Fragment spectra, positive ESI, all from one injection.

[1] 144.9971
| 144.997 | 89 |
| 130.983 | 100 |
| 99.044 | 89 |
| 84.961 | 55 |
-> Likely inorganic or metal-containing ion. This scan alone may not settle the call. (p = 0.78). Observed at 20.8 min. Collision energy 30.

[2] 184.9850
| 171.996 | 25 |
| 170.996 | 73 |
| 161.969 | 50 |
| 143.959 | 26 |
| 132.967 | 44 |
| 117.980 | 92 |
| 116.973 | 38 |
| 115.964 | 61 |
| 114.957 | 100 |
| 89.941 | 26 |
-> Likely inorganic or metal-containing ion. (p = 0.80). Observed at 20.8 min. Collision energy 30.

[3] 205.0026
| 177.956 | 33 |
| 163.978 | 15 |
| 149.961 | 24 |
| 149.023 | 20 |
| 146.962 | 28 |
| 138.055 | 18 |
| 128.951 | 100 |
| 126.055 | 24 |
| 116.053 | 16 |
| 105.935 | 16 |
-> Likely inorganic or metal-containing ion. (p = 0.80). Observed at 20.8 min. Collision energy 30.

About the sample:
Species: Homo sapiens
Instrument: Agilent 6545 QTOF
Strain: MDA-MB-231
Genotype: control (empty vector)
Material: breast cancer cells
Extract: 80% methanol
Sample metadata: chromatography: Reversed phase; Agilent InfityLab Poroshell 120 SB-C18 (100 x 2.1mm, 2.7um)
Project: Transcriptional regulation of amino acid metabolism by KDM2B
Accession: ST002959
